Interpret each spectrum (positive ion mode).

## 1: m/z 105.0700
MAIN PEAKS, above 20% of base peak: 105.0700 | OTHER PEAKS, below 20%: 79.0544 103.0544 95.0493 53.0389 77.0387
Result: Composition C8H9+; not identified further. RT 13.0 min.

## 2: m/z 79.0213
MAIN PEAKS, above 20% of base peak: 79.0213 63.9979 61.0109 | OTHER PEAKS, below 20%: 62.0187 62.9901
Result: C2H6OS, seen as [M+H]+; assigned to Dimethyl sulfoxide, C[S+](C)[O-]. RT 13.2 min.
Chance of each structure for C2H6OS [M+H]+: Dimethyl sulfoxide, C[S+](C)[O-]: 0.90; not listed: 0.10
Peak assignments: 79.0213 C2H7OS+ precursor; 61.0109 C2H5S+

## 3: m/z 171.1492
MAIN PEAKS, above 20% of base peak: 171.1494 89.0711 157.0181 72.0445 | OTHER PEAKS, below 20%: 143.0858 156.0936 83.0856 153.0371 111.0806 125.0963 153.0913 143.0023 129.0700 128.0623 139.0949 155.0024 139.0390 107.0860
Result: [M+H]+ of C9H18N2O; a weak lead is 3-Cyclohexyl-1,1-dimethylurea, CN(C)C(=O)NC1CCCCC1 or something close to it. RT 13.3 min.
Chance of each structure for C9H18N2O [M+H]+: 3-Cyclohexyl-1,1-dimethylurea, CN(C)C(=O)NC1CCCCC1: 0.28; not listed: 0.72
Peak assignments: 171.1494 C9H19N2O+ precursor; 125.0963 C8H13O+; 111.0806 C7H11O+; 89.0711 C3H9N2O+; 83.0856 C6H11+; 72.0445 C3H6NO+

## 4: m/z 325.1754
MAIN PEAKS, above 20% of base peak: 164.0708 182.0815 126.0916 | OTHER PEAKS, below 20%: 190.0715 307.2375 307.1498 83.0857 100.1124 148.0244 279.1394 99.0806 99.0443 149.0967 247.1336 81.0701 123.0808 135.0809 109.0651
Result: Ion C16H25N2O5+, likely [M+H]+ of C16H24N2O5; structure open. RT 13.2 min.
Peak assignments: 247.1336 C15H19O3+; 190.0715 C7H12NO5+; 182.0815 C9H12NO3+; 164.0708 C9H10NO2+; 149.0967 C10H13O+; 148.0244 C4H6NO5+; 126.0916 C7H12NO+; 100.1124 C6H14N+; 99.0806 C6H11O+; 99.0443 C5H7O2+; 83.0857 C6H11+; 81.0701 C6H9+

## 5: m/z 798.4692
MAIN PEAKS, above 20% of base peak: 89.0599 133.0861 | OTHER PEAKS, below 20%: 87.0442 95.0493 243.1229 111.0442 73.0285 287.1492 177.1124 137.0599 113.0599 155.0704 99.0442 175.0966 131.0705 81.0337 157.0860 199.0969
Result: Fragments with one fitting formula: 155.0704 C8H11O3+, 133.0861 C6H13O3+, 113.0599 C6H9O2+, 111.0442 C6H7O2+, 99.0442 C5H7O2+, 95.0493 C6H7O+, 89.0599 C4H9O2+, 87.0442 C4H7O2+, 73.0285 C3H5O2+. Commonly read as 133.0861 (polyethylene glycol unit), 89.0599 (polyethylene glycol unit), though other structures fit. RT 13.0 min.

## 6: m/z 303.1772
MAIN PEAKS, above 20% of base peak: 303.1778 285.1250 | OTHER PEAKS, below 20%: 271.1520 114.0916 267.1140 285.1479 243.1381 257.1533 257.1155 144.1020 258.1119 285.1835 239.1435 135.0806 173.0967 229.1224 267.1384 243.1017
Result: Reads as calcium adduct ion (CaC13H31N2OS+). RT 13.0 min.

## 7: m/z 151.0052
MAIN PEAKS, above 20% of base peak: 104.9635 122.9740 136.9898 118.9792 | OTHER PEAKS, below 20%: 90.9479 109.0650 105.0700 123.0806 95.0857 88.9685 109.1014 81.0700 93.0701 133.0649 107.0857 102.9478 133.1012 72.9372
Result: Likely inorganic or metal-containing ion. RT 13.0 min.

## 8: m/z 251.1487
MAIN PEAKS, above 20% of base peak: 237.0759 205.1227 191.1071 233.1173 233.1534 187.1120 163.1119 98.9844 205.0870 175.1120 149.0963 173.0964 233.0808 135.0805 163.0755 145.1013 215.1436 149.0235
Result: Tentative composition C11H23O6+. This spectrum alone may not be enough to confirm it. RT 13.1 min.

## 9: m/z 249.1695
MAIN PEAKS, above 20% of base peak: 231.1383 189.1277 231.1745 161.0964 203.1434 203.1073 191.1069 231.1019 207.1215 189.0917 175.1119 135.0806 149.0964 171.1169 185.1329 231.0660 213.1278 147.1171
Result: Tentative composition C12H25O5+. This spectrum alone may not be enough to confirm it. RT 13.2 min.

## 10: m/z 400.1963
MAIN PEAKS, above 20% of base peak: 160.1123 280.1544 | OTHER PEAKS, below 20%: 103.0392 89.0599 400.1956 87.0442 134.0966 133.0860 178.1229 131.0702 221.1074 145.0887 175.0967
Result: Tentative formulas, best first: C19H30NO8+ 0.85. Top candidate: [M+NH4]+ of C19H26O8. If C19H30NO8+: fragments: 280.1544 C15H22NO4+, 178.1229 C11H16NO+, 160.1123 C11H14N+, 133.0860 C6H13O3+, 103.0392 C4H7O3+, 89.0599 C4H9O2+, 87.0442 C4H7O2+. RT 13.0 min.

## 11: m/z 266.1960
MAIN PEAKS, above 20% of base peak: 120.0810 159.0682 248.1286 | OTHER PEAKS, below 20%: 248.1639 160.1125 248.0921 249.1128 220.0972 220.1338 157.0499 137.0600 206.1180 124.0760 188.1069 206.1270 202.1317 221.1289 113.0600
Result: No annotation. RT 13.1 min.

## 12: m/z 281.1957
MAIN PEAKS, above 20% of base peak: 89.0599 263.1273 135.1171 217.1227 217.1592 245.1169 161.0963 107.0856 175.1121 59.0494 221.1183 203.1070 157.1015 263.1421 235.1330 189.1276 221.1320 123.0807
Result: Composition C13H29O6+; not identified further. This scan alone may not settle the call. RT 13.3 min.

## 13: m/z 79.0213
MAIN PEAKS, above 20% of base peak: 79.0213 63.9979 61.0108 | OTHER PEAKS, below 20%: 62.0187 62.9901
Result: C2H6OS, seen as [M+H]+; assigned to Dimethyl sulfoxide, C[S+](C)[O-]. RT 13.0 min.
Chance of each structure for C2H6OS [M+H]+: Dimethyl sulfoxide, C[S+](C)[O-]: 0.90; not listed: 0.10
Peak assignments: 79.0213 C2H7OS+ precursor; 61.0108 C2H5S+

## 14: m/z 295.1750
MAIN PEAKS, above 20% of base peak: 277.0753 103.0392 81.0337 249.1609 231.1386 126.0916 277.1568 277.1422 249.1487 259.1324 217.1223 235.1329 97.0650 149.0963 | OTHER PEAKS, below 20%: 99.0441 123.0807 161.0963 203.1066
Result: Fragments with one fitting formula: 126.0916 C7H12NO+, 103.0392 C4H7O3+, 81.0337 C5H5O+. RT 13.3 min.

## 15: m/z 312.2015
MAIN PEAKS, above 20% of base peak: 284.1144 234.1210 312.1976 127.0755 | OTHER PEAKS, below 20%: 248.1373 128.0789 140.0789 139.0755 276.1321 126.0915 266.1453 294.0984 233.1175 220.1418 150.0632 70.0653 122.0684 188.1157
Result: Fragments with one fitting formula: 70.0653 C4H8N+. RT 13.4 min.

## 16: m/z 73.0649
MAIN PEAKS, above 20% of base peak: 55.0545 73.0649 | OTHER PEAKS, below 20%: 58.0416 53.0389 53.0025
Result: Ion C4H9O+, likely [M+H]+ of C4H8O; structure open. Likely class: Organooxygen compounds. RT 13.1 min.
Chance of each structure for C4H8O [M+H]+: Butanone, CCC(C)=O: 0.47; 2-methylpropanal, CC(C)C=O: 0.11; not listed: 0.42
Peak assignments: 73.0649 C4H9O+ precursor; 55.0545 C4H7+

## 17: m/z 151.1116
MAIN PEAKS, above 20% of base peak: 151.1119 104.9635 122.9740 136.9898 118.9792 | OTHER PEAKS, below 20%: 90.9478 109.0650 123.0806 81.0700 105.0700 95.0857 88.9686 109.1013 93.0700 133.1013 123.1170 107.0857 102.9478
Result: Tentative composition C10H15O+. RT 13.1 min.

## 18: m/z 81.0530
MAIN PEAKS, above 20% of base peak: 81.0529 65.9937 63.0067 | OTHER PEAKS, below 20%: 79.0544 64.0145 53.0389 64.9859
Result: Tentative composition C5H6N+. What was isolated is the M+1 isotope of that ion. RT 13.3 min.

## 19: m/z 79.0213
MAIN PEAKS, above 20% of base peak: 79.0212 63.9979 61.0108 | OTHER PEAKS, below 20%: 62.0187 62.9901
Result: C2H6OS, seen as [M+H]+; assigned to Dimethyl sulfoxide, C[S+](C)[O-]. RT 13.4 min.
Chance of each structure for C2H6OS [M+H]+: Dimethyl sulfoxide, C[S+](C)[O-]: 0.90; not listed: 0.10
Peak assignments: 79.0212 C2H7OS+ precursor; 61.0108 C2H5S+

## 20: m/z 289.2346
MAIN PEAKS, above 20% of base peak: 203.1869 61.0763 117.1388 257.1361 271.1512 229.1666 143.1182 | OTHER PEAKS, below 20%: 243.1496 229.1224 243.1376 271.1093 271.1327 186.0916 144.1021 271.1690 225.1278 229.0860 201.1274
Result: Fragments with one fitting formula: 117.1388 C6H17N2+, 61.0763 C2H9N2+. RT 13.1 min.

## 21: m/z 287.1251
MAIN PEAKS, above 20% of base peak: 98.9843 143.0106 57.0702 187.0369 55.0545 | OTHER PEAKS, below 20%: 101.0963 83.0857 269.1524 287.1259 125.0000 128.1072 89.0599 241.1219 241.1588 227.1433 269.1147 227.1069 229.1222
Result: Ion C10H24O7P+, likely [M+H]+ of C10H23O7P; structure open. RT 13.3 min.
Chance of each structure for C10H23O7P [M+H]+: CCCCOCCOP(=O)(OCCO)OCCO (in silico): 0.07; CCCCOCCOP(=O)(O)OCCOCCO (in silico): 0.04; not listed: 0.89
Peak assignments: 287.1259 C10H24O7P+ precursor; 269.1147 C10H22O6P+; 187.0369 C4H12O6P+; 143.0106 C2H8O5P+; 125.0000 C2H6O4P+; 101.0963 C6H13O+; 98.9843 H4O4P+; 89.0599 C4H9O2+; 83.0857 C6H11+; 57.0702 C4H9+; 55.0545 C4H7+

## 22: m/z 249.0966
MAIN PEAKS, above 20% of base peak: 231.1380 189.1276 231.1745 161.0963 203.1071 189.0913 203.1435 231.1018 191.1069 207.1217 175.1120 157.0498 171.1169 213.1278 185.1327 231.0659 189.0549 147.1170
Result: Tentative composition C10H17O7+. This ion alone may not settle the call. Much of the strong signal is not assigned to this ion. RT 13.2 min.

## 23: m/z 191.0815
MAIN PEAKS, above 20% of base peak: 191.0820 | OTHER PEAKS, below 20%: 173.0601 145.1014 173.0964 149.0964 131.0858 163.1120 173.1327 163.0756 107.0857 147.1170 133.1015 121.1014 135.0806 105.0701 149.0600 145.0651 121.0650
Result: Tentative composition C10H11N2O2+. RT 13.3 min.

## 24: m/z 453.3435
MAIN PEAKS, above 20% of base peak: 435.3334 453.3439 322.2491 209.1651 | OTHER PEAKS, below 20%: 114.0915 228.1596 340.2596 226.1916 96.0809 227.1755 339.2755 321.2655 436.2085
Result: Tentatively O=C1CCCCCNC(=O)CCCCCNC(=O)CCCCCNC(=O)CCCCCN1 (C24H44N4O4, [M+H]+). RT 13.0 min.
Chance of each structure for C24H44N4O4 [M+H]+: O=C1CCCCCNC(=O)CCCCCNC(=O)CCCCCNC(=O)CCCCCN1: 0.64; not listed: 0.36
Peak assignments: 453.3439 C24H45N4O4+ precursor; 435.3334 C24H43N4O3+; 340.2596 C18H34N3O3+; 322.2491 C18H32N3O2+; 228.1596 C12H22NO3+; 227.1755 C12H23N2O2+; 226.1916 C12H24N3O+; 209.1651 C12H21N2O+; 114.0915 C6H12NO+; 96.0809 C6H10N+

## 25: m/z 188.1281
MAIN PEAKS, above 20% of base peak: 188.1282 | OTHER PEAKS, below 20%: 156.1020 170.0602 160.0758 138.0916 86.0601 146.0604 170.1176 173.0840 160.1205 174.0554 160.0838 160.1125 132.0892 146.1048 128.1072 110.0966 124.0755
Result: Ion C9H18NO3+, likely [M+H]+ of C9H17NO3; structure open. RT 13.1 min.

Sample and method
Instrument: Q Exactive HF
Study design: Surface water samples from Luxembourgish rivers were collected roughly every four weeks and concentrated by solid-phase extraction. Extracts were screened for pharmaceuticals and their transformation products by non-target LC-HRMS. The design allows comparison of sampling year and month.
Method: LC-HRMS Q Exactive HF, positive mode
Material: river surface water
Extract: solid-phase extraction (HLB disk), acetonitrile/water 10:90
Setting: river, Luxembourg monitoring
Dataset: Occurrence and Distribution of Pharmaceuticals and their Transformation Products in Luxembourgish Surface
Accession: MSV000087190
